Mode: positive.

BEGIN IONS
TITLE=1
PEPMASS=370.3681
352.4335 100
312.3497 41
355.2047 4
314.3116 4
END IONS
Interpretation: Composition C23H48NO2+; not identified further. This scan alone may not settle the call. Some main peaks are unassigned, so the spectrum may be mixed. Eluted at 31.2 min.

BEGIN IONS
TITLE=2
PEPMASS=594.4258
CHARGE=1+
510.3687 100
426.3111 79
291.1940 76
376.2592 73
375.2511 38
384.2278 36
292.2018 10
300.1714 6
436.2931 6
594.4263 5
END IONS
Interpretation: Candidate ion formulas, none certain: C36H56N3O4+ (score 0.22, explains 91%). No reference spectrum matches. Eluted at 28.0 min.

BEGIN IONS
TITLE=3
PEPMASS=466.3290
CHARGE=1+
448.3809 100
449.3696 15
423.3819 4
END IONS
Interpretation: Composition C23H49NO6P+; not identified further. This scan alone may not settle the call. Some main peaks are unassigned, so the spectrum may be mixed. Eluted at 28.5 min.

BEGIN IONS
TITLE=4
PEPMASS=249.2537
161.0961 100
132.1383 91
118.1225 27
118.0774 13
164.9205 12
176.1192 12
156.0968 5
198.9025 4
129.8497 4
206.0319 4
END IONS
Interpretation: Low-mass fragments fit 132.1383 C7H18NO+, 118.1225 C6H16NO+. Formula: undetermined. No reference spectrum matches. Eluted at 29.9 min.

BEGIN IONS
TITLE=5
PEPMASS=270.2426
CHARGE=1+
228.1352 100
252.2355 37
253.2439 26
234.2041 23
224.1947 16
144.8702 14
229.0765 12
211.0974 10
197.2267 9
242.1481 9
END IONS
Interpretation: Tentative composition C16H32NO2+. Some main peaks are unassigned, so the spectrum may be mixed. Eluted at 29.1 min.

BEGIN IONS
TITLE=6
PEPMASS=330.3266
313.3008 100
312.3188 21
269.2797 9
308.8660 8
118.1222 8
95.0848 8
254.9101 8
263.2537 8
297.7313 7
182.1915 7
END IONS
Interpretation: Mass differences fit NH3 to 313.3008. Low-mass fragments fit 118.1222 C6H16NO+, 95.0848 C7H11+. Formula: undetermined. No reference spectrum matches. Eluted at 28.8 min.

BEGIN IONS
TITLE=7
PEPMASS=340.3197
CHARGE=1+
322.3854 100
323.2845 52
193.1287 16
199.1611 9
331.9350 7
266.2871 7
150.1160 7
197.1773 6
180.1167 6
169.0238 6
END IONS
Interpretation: Tentative composition C21H42NO2+. This scan alone may not settle the call. Some main peaks are unassigned, so the spectrum may be mixed. Eluted at 28.5 min.

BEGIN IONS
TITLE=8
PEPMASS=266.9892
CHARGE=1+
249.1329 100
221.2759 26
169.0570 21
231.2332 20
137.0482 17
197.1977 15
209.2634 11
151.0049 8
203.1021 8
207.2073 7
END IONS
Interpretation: Likely inorganic or metal-containing ion. This scan alone may not settle the call. Eluted at 32.2 min.

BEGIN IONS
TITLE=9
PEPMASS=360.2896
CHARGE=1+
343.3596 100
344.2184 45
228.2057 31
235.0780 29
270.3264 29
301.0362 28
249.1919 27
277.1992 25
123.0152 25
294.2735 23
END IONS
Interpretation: Formula: undetermined. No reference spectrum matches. Eluted at 31.8 min.

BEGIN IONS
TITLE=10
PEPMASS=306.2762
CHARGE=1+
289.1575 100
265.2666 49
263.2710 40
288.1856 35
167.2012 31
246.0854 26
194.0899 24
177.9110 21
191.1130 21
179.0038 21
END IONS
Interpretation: Tentative composition C18H37NNaO+. This ion alone may not settle the call. Some main peaks are unassigned, so the spectrum may be mixed. Eluted at 31.6 min.

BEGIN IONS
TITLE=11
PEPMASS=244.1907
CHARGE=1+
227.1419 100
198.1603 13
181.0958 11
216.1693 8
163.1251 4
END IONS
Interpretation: Tentative composition C13H26NO3+. This scan alone may not settle the call. Some main peaks are unassigned, so the spectrum may be mixed. Eluted at 28.6 min.

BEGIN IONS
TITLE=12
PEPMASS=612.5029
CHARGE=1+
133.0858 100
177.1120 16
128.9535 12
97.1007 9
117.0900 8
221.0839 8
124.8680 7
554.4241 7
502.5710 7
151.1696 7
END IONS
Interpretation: Tentatively CCCCCCCCCCCCCCCCOCCOCCOCCOCCOCCOCCOCCOCCO or a related isomer (C32H66O9, [M+NH4]+). This scan alone may not settle the call. Eluted at 27.9 min.
Possible structures for C32H66O9 [M+NH4]+ (probability): CCCCCCCCCCCCCCCCOCCOCCOCCOCCOCCOCCOCCOCCO 32% | CCCCCCCCOCCOCCOCCOCCOCCOCCOCCOCCOCCCCCCCC 4% | other 64%
Assigned peaks: m/z 554.4241 C28H60NO9+ loss of C4H10 | m/z 117.0900 C6H13O2+ | m/z 97.1007 C7H13+

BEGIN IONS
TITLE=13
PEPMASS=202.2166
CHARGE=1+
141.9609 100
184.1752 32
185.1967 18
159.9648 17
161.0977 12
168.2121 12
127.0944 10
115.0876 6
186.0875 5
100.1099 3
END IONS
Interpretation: Tentative composition C12H28NO+. Some main peaks are unassigned, so the spectrum may be mixed. Eluted at 30.9 min.

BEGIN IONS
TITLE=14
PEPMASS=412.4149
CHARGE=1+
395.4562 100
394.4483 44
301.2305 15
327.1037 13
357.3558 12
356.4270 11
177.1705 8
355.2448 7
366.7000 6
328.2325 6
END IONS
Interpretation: Tentative composition C26H54NO2+. This scan alone may not settle the call. Some main peaks are unassigned, so the spectrum may be mixed. Eluted at 30.4 min.

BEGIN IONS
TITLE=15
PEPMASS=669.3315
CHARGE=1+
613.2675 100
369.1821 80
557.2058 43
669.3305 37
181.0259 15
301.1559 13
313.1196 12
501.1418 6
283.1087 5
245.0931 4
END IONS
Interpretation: Mass differences fit C4H8 to 613.2675. Candidate ion formulas, none certain: C41H46N2NaO5+ (score 0.14, explains 100%). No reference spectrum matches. Eluted at 27.5 min.

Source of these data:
Species: Homo sapiens
Instrument: LTQ Orbitrap Velos
Preparation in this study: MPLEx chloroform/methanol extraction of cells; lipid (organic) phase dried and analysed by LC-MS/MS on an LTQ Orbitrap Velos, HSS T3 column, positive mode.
Sample: treatment: icMERS-CoV infection; method: lipidomics LC-MS/MS, positive mode, HSS T3, LTQ Orbitrap Velos; time: 48 h; material: primary lung fibroblasts
Dataset: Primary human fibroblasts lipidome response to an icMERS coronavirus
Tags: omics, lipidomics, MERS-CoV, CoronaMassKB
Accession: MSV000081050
